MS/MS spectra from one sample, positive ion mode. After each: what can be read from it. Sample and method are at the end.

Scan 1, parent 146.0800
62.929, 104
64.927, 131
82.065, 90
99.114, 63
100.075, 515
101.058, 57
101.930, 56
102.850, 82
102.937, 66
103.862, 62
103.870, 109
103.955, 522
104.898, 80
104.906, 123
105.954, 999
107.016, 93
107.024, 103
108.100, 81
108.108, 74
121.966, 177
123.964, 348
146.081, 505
Likely formula C6H11NO3 ([M+H]+, ion C6H12NO3+). Much of the strong signal is not assigned to this ion. Eluted at 668 s.

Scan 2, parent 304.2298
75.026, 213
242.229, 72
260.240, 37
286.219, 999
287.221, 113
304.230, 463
Losses from the precursor: H2O to 286.219. Candidate ion formulas, none certain: C16H34NO2S+ (79% of fragment height). The first would be C16H33NO2S as [M+H]+. Assuming C16H34NO2S+: peaks explained: 286.219 C16H32NOS+, 75.026 C3H7S+. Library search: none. Eluted at 679 s.

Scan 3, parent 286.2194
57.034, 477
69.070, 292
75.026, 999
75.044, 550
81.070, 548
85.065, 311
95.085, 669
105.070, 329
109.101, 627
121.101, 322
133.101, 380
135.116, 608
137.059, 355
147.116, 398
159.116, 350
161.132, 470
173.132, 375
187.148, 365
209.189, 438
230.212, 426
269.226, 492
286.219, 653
By mass alone: 109.101 C8H13+, 95.085 C7H11+, 85.065 C5H9O+, 81.070 C6H9+, 75.044 C3H7O2+, 69.070 C5H9+, 57.034 C3H5O+. Candidate ion formulas, none certain: C16H32NOS+ (62% of fragment height). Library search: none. Eluted at 671 s.

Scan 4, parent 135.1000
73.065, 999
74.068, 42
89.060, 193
Likely formula C6H14O3 ([M+H]+, ion C6H15O3+). Likely class: Organooxygen compounds. Eluted at 678 s.
Ranked candidates for C6H14O3 [M+H]+: 22% 2-(2-Ethoxyethoxy)ethanol, CCOCCOCCO | 78% other
Fragment ions: m/z 73.065 C4H9O+ | m/z 89.060 C4H9O2+

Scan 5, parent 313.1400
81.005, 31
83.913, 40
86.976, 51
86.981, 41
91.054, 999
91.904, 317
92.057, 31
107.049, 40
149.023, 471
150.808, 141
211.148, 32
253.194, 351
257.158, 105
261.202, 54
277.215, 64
Best ion formula, uncertain: C17H22NaO4+. Eluted at 673 s.
Fragment ions: m/z 91.054 C7H7+ | m/z 107.049 C7H7O+ | m/z 149.023 C8H5O3+

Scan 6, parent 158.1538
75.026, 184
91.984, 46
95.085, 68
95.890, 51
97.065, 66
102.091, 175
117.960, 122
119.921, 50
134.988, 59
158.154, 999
Likely formula C9H19NO ([M+H]+, ion C9H20NO+). Eluted at 673 s.

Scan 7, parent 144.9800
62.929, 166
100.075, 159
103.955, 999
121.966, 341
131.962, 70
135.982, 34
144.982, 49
Likely inorganic or metal-containing ion. Eluted at 673 s.

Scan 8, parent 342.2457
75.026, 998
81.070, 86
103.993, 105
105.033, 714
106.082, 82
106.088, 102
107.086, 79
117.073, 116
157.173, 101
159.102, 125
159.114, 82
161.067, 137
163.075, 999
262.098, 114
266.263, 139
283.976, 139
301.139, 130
By mass alone: 107.086 C8H11+, 81.070 C6H9+. Candidate ion formulas, none certain: C19H36NO2S+ (50% of fragment height). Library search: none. Eluted at 668 s.

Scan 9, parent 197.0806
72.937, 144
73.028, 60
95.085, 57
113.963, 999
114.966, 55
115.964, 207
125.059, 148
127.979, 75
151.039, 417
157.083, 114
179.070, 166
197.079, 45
Likely formula C10H12O4 ([M+H]+, ion C10H13O4+). Much of the strong signal is not assigned to this ion. Eluted at 670 s.

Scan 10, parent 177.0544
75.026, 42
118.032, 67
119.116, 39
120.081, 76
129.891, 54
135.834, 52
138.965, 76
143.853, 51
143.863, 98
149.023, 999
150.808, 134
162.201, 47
[M+H-H2O]+ of C10H10O4; best candidate, uncertain: Monoethyl phthalate, CCOC(=O)c1ccccc1C(=O)O. Eluted at 685 s.
Ranked candidates for C10H10O4 [M+H-H2O]+: 59% Monoethyl phthalate, CCOC(=O)c1ccccc1C(=O)O | 41% other
Fragment ions: m/z 149.023 C8H5O3+

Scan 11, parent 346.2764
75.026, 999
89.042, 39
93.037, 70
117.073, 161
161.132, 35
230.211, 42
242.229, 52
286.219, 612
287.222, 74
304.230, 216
Losses from the precursor: C3H6 to 304.230. Candidate ion formulas, none certain: C19H40NO2S+ (80% of fragment height). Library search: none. Eluted at 677 s.

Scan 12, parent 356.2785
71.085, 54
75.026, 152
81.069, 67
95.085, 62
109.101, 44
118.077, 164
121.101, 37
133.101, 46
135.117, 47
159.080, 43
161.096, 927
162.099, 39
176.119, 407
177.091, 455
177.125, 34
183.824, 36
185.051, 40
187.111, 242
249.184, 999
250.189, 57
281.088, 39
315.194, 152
Best ion formula, uncertain: C20H38NO4+. Eluted at 670 s.
Fragment ions: m/z 71.085 C5H11+ | m/z 81.069 C6H9+ | m/z 95.085 C7H11+ | m/z 109.101 C8H13+ | m/z 118.077 C9H10+• | m/z 133.101 C10H13+ | m/z 135.117 C10H15+ | m/z 159.080 C11H11O+ | m/z 161.096 C11H13O+ | m/z 176.119 C12H16O+• | m/z 177.091 C11H13O2+ | m/z 187.111 C13H15O+

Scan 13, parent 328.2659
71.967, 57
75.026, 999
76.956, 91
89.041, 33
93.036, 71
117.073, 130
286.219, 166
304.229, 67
Losses from the precursor: C3H6 to 286.219. Candidate ion formulas, none certain: C19H38NOS+ (49% of fragment height). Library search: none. Eluted at 684 s.

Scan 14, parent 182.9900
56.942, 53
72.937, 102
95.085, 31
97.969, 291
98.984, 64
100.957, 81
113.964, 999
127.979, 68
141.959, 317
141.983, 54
Likely inorganic or metal-containing ion. Eluted at 669 s.

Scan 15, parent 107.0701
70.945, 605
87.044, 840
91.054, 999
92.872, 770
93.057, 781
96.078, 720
Likely formula C4H10O3 ([M+H]+, ion C4H11O3+). Eluted at 685 s.

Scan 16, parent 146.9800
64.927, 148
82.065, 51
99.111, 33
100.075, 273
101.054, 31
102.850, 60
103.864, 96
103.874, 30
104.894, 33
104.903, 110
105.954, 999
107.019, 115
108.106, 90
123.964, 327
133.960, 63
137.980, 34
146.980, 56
Likely inorganic or metal-containing ion. Eluted at 680 s.

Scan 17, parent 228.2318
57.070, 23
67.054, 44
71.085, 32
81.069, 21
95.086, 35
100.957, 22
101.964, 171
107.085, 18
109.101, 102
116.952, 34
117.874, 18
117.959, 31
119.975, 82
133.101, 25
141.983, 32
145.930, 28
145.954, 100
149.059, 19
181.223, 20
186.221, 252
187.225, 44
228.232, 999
Likely formula C14H29NO ([M+H]+, ion C14H30NO+). Eluted at 683 s.

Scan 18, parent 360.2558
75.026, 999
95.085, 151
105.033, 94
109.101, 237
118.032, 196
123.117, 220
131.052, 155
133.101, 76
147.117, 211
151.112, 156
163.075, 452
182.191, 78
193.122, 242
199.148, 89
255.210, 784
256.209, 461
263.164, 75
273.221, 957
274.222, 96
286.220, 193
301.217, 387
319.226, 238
Best ion formula, uncertain: C19H38NO3S+. Eluted at 676 s.
Fragment ions: m/z 75.026 C3H7S+ | m/z 95.085 C7H11+ | m/z 105.033 C7H5O+ | m/z 109.101 C8H13+ | m/z 118.032 C4H8NOS+ | m/z 123.117 C9H15+ | m/z 131.052 C6H11OS+ | m/z 133.101 C10H13+ | m/z 147.117 C11H15+ | m/z 151.112 C10H15O+ | m/z 163.075 C10H11O2+ | m/z 182.191 C12H24N+ | m/z 193.122 C12H17O2+ | m/z 255.210 C19H27+ | m/z 256.209 C15H30NS+ | m/z 273.221 C19H29O+ | m/z 286.220 C16H32NOS+

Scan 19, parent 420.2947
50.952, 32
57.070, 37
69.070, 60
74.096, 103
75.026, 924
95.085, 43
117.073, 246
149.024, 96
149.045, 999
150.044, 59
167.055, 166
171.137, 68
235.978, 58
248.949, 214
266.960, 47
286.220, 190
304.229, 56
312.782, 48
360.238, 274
By mass alone: 74.096 C4H12N+, 69.070 C5H9+. Candidate ion formulas, none certain: C22H46NO2S2+ (65% of fragment height). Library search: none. Eluted at 675 s.

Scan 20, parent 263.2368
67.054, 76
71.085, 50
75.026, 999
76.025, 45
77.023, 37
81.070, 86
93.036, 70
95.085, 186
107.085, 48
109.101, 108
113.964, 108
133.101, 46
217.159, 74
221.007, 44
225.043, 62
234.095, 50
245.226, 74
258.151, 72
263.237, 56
Best ion formula, uncertain: C18H31O+. This ion alone may not settle the call. Much of the strong signal is not assigned to this ion. Eluted at 671 s.

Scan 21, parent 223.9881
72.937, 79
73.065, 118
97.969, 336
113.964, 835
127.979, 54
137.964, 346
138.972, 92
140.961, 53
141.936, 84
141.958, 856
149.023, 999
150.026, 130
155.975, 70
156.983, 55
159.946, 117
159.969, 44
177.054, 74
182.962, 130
Likely inorganic or metal-containing ion. Eluted at 676 s.

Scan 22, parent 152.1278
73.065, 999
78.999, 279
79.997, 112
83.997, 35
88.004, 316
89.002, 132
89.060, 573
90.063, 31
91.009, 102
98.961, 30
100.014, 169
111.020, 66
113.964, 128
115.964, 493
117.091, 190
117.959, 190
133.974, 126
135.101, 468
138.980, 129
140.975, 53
[M+NH4]+ of C6H14O3; best candidate, uncertain: 2-(2-Ethoxyethoxy)ethanol, CCOCCOCCO. Likely class: Organooxygen compounds. Eluted at 686 s.
Ranked candidates for C6H14O3 [M+NH4]+: 58% 2-(2-Ethoxyethoxy)ethanol, CCOCCOCCO | 42% other
Fragment ions: m/z 73.065 C4H9O+ | m/z 89.060 C4H9O2+ | m/z 117.091 C6H13O2+ | m/z 135.101 C6H15O3+

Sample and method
Listed for the study as a whole: Bacteria, Fungi
Mass spectrometer: Q Exactive Plus
Extract: 50% methanol soak
Method: reverse phase LC-MS/MS, Q Exactive Plus
Material: wood shavings extract
Title: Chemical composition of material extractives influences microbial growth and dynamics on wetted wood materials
Tags: metabolomics, built environment, wood
